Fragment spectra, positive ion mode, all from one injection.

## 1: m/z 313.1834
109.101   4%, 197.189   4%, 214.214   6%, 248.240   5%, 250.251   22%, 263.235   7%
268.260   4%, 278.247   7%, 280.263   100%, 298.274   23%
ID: Ion formula probably C15H30NaO3S+. This ion alone may not settle the call. Some main peaks are unassigned, so the spectrum may be mixed. Observed at 282 s.

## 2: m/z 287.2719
101.059   4% [C5H9O2+ (C11H26N2 lost)], 105.102   6% [C4H13N2O+ (C12H22O lost)], 153.133   4%, 155.105   4%, 226.215   100% [C14H28NO+ (C2H7NO lost)], 227.218   12%
270.243   20% [C16H32NO2+ (NH3 lost)], 271.248   7%, 285.277   7%, 287.269   76% [C16H35N2O2+ (precursor)]
ID: Ion formula probably C16H35N2O2+. Confidence 0.60. Observed at 262 s.
Structure candidates for C16H34N2O2 [M+H]+, most likely first: N-[2-(2-aminoethoxy)ethyl]dodecanamide, CCCCCCCCCCCC(=O)NCCOCCN 0.14; N-[2-(2-hydroxyethylamino)ethyl]dodecanamide, CCCCCCCCCCCC(=O)NCCNCCO 0.11; something else 0.75

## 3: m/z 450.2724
227.128   34% [C12H19O4+], 228.132   28%, 239.128   11% [C13H19O4+], 245.139   100% [C12H21O5+], 246.143   21%, 397.222   22% [C21H33O7+ (2 H2O + NH3 lost)]
413.227   13%, 415.231   61% [C21H35O8+ (H2O + NH3 lost)], 416.236   22%, 433.241   10% [C21H37O9+ (NH3 lost)]
ID: Ion formula probably C21H40NO9+. Observed at 253 s.

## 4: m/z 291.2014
179.061   20%, 217.197   10% [C13H29S+ (C2H2O3 lost)], 233.116   10%, 245.192   28% [C14H29OS+ (CH2O2 lost)], 251.086   10%, 262.185   11%
273.189   100% [C15H29O2S+ (H2O lost)], 274.195   20%, 275.189   10%, 289.296   14%
ID: Ion formula probably C15H31O3S+. A better scan would help confirm this. Confidence 0.73. Observed at 280 s.

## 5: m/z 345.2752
135.119   2%, 137.137   2%, 193.159   2%, 226.216   100% [C14H28NO+ (C4H9NO3 lost)], 227.221   13%, 228.230   2%
242.126   2%, 301.179   2%, 326.239   2%, 345.273   31% [C18H37N2O4+ (precursor)]
ID: Ion formula probably C18H37N2O4+. Confidence 0.54. Observed at 267 s.
Structure candidates for C18H36N2O4 [M+H]+, most likely first: CCCCCCCCCCCC(=O)NCCN(CCO)CC(=O)O 0.16; something else 0.84

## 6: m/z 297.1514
103.077   10% [C5H11O2+ (C14H10O lost)], 107.050   100% [C7H7O+ (C12H14O2 lost)], 133.065   11% [C9H9O+ (C10H12O2 lost)], 134.067   10%, 177.126   10% [C12H17O+ (C7H4O2 lost)], 257.245   60%
258.249   10%, 275.258   15%, 276.091   10%, 279.235   10%
ID: Ion formula probably C19H21O3+. Confidence 0.60. Observed at 259 s.
Structure candidates for C19H20O3 [M+H]+, most likely first: Platyphyllenone, O=C(C=CCCc1ccc(O)cc1)CCc1ccc(O)cc1 0.11; something else 0.89

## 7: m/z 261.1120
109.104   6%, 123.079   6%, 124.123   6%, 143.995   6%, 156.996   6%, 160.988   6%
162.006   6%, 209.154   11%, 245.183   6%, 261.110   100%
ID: Ion formula probably C13H18NaO4+. This ion alone may not settle the call. Observed at 232 s.

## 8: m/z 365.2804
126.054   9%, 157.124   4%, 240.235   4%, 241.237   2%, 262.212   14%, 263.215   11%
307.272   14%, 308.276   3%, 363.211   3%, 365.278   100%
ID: Ion formula probably C19H38N2NaO3+. A better scan would help confirm this. Observed at 274 s.

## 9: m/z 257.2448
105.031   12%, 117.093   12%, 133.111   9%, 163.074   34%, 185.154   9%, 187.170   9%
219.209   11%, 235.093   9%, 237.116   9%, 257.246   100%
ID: Ion formula probably C16H33O2+. A better scan would help confirm this. Observed at 232 s.

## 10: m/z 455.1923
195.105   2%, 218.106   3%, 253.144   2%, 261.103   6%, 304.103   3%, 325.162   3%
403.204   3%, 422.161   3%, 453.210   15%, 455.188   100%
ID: Ion formula probably C20H32NaO10+. This ion alone may not settle the call. Observed at 239 s.

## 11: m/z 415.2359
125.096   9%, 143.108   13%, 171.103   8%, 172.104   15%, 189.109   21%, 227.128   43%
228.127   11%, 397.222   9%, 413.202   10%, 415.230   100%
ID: Ion formula probably C21H35O8+. This ion alone may not settle the call. Observed at 257 s.

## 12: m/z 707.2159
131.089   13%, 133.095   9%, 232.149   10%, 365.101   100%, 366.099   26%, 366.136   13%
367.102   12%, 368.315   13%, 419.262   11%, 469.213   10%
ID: Ion formula probably C38H36NaO12+. This ion alone may not settle the call. Confidence 0.60. Observed at 281 s.

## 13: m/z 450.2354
111.047   11%, 189.057   14%, 225.147   8% [C13H21O3+], 261.109   9%, 431.203   9%, 433.207   100% [C20H33O10+ (NH3 lost)]
434.212   18%, 448.143   8%, 448.294   13%, 450.238   8%
ID: Tentatively 1,4,7,14,17,20-hexaoxacyclohexacosane-8,13,21,26-tetrone, O=C1CCCCC(=O)OCCOCCOC(=O)CCCCC(=O)OCCOCCO1 (C20H32O10, [M+NH4]+). Likely class: Carboxylic acids and derivatives. A better scan would help confirm this. Confidence 0.67. Observed at 242 s.
Structure candidates for C20H32O10 [M+NH4]+, most likely first: 1,4,7,14,17,20-hexaoxacyclohexacosane-8,13,21,26-tetrone, O=C1CCCCC(=O)OCCOCCOC(=O)CCCCC(=O)OCCOCCO1 0.67; something else 0.33

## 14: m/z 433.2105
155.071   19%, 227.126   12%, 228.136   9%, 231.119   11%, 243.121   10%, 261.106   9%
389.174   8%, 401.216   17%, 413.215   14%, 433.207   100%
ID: Ion formula probably C20H33O10+. A better scan would help confirm this. Observed at 242 s.

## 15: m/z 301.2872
105.070   6% [C8H9+ (C9H28N2O2 lost)], 240.231   100% [C15H30NO+ (C2H7NO lost)], 241.233   18%, 242.239   7%, 266.186   6%, 267.195   7%
271.119   6%, 299.191   6%, 299.302   7%, 301.284   24% [C17H37N2O2+ (precursor)]
ID: Ion C17H37N2O2+, likely [M+H]+ of C17H36N2O2; structure open. A better scan would help confirm this. Confidence 0.85. Observed at 272 s.
Structure candidates for C17H36N2O2 [M+H]+, most likely first: lauramidopropyl dimethylamine oxide, CCCCCCCCCCCC(=O)NCCC[N+](C)(C)[O-] 0.40; something else 0.60

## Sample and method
Species: Homo sapiens
Acquired on: maXis
Study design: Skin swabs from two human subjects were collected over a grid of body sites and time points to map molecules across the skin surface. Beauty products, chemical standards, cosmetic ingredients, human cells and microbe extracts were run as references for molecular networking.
Material: skin swab
Title: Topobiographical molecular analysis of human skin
